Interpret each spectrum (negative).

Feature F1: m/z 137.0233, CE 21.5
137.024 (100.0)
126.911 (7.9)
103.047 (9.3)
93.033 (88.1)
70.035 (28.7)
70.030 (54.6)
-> Neutral losses: CO2 to 93.033. The spectrum may be mixed. RT = 989 s

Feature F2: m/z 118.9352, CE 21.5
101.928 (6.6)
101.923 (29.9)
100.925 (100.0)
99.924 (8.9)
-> Likely inorganic or metal-containing ion. Confidence 0.80. The spectrum may be mixed. RT = 991 s

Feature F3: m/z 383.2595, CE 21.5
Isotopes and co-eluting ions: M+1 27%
383.259 (100.0) "C25H35O3- (precursor)"
163.112 (1.1) "C11H15O-"
66.883 (1.1)
-> Likely formula C25H36O3 ([M-H]-, ion C25H35O3-). Class: Benzene and substituted derivatives. A better scan would help confirm this. Confidence 0.93. RT = 989 s

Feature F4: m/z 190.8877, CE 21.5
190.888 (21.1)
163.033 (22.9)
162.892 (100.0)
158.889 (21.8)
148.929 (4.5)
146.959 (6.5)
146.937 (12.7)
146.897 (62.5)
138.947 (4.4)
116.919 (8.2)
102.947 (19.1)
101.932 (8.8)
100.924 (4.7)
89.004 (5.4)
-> Likely inorganic or metal-containing ion. Confidence 0.80. The spectrum may be mixed. RT = 989 s

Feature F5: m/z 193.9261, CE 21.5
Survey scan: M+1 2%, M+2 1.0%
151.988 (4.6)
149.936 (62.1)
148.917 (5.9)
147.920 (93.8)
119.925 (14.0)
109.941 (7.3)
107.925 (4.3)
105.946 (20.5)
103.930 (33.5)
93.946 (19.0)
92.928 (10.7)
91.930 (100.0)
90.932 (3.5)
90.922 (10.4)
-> Likely inorganic or metal-containing ion. Confidence 0.80. RT = 991 s

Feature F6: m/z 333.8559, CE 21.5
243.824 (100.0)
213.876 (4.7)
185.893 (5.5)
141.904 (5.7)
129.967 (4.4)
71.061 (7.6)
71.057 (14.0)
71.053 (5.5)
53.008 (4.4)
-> Likely inorganic or metal-containing ion. Confidence 0.80. RT = 989 s

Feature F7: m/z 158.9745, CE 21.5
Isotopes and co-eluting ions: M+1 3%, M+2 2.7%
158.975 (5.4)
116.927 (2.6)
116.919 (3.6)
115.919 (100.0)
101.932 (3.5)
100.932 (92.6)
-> Likely inorganic or metal-containing ion. Confidence 0.80. RT = 988 s

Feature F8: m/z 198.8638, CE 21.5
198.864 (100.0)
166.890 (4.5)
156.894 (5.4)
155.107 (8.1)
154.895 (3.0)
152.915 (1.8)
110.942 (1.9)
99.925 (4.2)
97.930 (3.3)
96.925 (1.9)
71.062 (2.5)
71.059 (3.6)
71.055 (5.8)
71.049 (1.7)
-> Likely inorganic or metal-containing ion. Confidence 0.80. RT = 991 s

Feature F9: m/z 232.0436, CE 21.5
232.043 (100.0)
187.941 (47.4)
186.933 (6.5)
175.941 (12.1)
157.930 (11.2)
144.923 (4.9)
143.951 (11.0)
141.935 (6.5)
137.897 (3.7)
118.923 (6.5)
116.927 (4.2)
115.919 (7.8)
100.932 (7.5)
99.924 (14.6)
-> Likely inorganic or metal-containing ion. Confidence 0.80. The spectrum may be mixed. RT = 991 s

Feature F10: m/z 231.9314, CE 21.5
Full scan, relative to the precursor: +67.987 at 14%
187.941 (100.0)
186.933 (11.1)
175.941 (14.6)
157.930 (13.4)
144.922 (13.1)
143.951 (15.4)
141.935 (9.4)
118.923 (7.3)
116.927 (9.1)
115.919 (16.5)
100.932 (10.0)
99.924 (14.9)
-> Likely inorganic or metal-containing ion. Confidence 0.80. RT = 988 s

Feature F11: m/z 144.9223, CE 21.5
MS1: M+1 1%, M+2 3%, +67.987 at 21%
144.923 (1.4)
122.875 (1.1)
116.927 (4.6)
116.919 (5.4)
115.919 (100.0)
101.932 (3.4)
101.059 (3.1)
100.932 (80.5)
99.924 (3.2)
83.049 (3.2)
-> Likely inorganic or metal-containing ion. Confidence 0.80. RT = 988 s

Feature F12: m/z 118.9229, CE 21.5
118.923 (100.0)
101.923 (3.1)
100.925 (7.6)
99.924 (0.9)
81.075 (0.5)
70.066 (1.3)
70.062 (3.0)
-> Likely inorganic or metal-containing ion. Confidence 0.80. The spectrum may be mixed. RT = 988 s

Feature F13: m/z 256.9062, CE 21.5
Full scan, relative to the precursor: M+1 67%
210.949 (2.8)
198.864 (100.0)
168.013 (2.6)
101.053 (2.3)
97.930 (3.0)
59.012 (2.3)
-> Likely inorganic or metal-containing ion. A better scan would help confirm this. Confidence 0.78. RT = 989 s

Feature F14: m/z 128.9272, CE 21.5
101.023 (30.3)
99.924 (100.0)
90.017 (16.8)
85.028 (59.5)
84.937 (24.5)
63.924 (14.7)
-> Likely inorganic or metal-containing ion. A better scan would help confirm this. Confidence 0.78. The spectrum may be mixed. RT = 989 s

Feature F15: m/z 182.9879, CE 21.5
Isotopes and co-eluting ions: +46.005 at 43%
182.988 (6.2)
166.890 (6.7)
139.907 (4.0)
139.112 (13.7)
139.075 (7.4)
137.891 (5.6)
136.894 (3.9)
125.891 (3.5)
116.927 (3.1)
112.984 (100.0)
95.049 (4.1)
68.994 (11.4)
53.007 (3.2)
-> Likely inorganic or metal-containing ion. Confidence 0.80. RT = 987 s

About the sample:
Species: Solanum lycopersicum
Acquired on: Thermo Q Exactive Plus Orbitrap
Preparation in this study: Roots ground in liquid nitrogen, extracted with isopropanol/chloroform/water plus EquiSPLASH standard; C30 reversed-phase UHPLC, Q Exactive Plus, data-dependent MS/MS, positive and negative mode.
Run details: method: C30 reversed phase, negative mode; treatment: control (no waterlogging); strain: Moneymaker; extract: isopropanol/chloroform/methanol lipid extraction; material: roots
Data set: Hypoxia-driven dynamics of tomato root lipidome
